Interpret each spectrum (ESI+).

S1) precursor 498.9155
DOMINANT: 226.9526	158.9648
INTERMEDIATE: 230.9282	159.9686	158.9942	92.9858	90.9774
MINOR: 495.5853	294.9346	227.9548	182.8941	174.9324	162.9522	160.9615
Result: Reads as inorganic or metal-containing ion. RT = 11.1 min

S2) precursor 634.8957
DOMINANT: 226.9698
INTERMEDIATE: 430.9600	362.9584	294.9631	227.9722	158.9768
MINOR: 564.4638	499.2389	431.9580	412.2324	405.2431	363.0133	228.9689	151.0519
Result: Reads as inorganic or metal-containing ion. RT = 11.5 min

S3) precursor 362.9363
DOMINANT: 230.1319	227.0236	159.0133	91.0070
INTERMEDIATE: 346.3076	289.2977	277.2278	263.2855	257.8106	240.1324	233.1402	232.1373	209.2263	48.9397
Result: Reads as inorganic or metal-containing ion. A better scan would help confirm this. RT = 11.6 min

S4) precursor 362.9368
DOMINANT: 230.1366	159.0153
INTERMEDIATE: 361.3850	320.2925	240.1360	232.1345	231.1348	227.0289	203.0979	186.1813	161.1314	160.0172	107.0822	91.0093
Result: Reads as inorganic or metal-containing ion. A better scan would help confirm this. RT = 12.1 min

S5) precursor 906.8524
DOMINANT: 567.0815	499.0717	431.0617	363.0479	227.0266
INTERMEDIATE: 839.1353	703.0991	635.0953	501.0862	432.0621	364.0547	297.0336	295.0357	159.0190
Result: Best ion formula, uncertain: C57H112NO6+. Much of the strong signal is not assigned to this ion. RT = 12.3 min

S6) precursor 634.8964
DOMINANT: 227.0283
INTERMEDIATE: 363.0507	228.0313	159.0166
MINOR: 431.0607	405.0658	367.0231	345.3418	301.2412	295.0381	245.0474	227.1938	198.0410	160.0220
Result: Reads as inorganic or metal-containing ion. A better scan would help confirm this. RT = 12.5 min

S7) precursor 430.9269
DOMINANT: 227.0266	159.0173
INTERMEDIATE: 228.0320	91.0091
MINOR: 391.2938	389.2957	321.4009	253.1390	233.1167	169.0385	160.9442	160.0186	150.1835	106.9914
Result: Reads as inorganic or metal-containing ion. A better scan would help confirm this. RT = 12.6 min

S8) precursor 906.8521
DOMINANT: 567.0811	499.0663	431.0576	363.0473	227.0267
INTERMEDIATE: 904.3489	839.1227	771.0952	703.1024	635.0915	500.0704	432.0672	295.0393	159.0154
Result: Best ion formula, uncertain: C57H112NO6+. Much of the strong signal is not assigned to this ion. RT = 12.8 min

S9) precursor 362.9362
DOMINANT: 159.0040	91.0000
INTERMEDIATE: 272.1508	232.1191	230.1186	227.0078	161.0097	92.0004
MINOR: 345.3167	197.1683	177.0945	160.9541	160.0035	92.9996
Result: Reads as inorganic or metal-containing ion. A better scan would help confirm this. RT = 13.1 min

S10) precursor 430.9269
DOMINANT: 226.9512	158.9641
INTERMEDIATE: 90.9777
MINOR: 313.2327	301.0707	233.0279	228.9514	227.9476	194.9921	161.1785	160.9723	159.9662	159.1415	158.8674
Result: Reads as inorganic or metal-containing ion. RT = 13.2 min

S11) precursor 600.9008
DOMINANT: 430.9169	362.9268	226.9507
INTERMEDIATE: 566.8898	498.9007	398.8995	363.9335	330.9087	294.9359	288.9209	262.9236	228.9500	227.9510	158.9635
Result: Reads as inorganic or metal-containing ion. RT = 13.2 min

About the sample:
Source given for the study: Scleractinia
Acquired on: maXis
Preparation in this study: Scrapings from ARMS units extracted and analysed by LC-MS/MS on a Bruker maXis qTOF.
Study design: Scrapings from autonomous reef monitoring structures (ARMS) deployed around Papua New Guinea along a known pH gradient were profiled by LC-MS. The study aims to relate the metabolomes of the reef communities to the pH gradient.
Sample: method: maXis qTOF LC-MS; setting: coral reef with pH gradient, Papua New Guinea; material: ARMS unit scrapings
Title: Papua New Guinea pH gradient ARMS
